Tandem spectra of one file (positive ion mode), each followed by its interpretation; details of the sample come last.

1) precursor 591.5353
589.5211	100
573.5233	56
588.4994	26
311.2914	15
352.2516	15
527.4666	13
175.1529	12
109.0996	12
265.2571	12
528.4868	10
Best ion formula, uncertain: C38H71O4+. It comes off at 13.4 min.

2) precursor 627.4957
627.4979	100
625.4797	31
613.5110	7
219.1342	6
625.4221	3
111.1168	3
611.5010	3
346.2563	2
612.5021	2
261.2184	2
Best ion formula, uncertain: C38H68NaO5+. This ion alone may not settle the call. It comes off at 13.4 min.

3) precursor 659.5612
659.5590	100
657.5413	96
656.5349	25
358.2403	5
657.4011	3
The ion is C42H75O5+. A better scan would help confirm this. It comes off at 13.4 min.

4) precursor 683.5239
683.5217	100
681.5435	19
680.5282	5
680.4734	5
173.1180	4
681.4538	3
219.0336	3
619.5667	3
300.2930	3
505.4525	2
Best ion formula, uncertain: C43H71O6+. A better scan would help confirm this. It comes off at 13.4 min.

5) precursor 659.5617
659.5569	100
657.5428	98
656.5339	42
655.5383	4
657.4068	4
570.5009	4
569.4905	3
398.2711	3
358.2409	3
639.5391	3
The ion is C42H75O5+. A better scan would help confirm this. It comes off at 13.4 min.

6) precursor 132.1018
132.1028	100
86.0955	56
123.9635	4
C6H14NO2+; most likely C6H13NO2 as [M+H]+. No structure assigned. A better scan would help confirm this. It comes off at 13.4 min.
Chance of each structure for C6H13NO2 [M+H]+: Isoleucine, CCC(C)C(N)C(=O)O (25%); Leucine, CC(C)CC(N)C(=O)O (3%); not listed (72%)
Annotated peaks: m/z 132.1028 C6H14NO2+ (precursor); m/z 86.0955 C5H12N+ (loss of CH2O2)

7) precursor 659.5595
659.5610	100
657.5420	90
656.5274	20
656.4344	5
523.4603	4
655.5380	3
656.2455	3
Best ion formula, uncertain: C42H75O5+. A better scan would help confirm this. It comes off at 13.4 min.

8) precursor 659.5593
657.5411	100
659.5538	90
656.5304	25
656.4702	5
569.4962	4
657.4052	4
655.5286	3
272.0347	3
Formula candidates: C37H75N2O7+ (55% of fragment height). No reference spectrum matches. It comes off at 13.4 min.

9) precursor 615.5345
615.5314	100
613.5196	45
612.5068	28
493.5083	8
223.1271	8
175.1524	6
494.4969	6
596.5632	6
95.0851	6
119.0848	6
Best ion formula, uncertain: C40H71O4+. A better scan would help confirm this. It comes off at 13.5 min.

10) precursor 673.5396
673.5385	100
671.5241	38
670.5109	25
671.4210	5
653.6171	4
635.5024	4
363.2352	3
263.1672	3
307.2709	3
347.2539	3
Best ion formula, uncertain: C42H73O6+. A better scan would help confirm this. It comes off at 13.5 min.

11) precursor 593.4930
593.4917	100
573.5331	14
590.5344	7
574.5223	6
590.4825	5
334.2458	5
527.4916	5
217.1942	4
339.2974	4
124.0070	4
Best ion formula, uncertain: C38H66NaO3+. This ion alone may not settle the call. It comes off at 13.5 min.

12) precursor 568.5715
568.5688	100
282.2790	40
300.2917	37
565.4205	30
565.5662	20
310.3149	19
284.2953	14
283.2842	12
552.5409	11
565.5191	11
Best ion formula, uncertain: C36H74NO3+. A better scan would help confirm this. It comes off at 13.5 min.

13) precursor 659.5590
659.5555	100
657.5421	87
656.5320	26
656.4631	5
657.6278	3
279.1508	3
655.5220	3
Likely inorganic or metal-containing ion. It comes off at 13.5 min.

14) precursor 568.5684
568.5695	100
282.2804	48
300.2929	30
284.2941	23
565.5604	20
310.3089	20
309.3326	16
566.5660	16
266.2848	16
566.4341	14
Best ion formula, uncertain: C36H74NO3+. It comes off at 13.5 min.

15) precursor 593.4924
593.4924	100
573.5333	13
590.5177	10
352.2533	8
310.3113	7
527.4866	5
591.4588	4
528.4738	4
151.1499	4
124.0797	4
Best ion formula, uncertain: C38H66NaO3+. This ion alone may not settle the call. It comes off at 13.5 min.

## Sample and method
Source: Mus musculus
MS platform: maXis
Extract: ethanol-water (9:1)
Genotype: Iga knockout
Time: 11 months
Health: obese no IgA
Antibiotics: none
Material: feces
Method: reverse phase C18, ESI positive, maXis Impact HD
Strain: C57Bl/6
Treatment: high-fat diet
Dataset: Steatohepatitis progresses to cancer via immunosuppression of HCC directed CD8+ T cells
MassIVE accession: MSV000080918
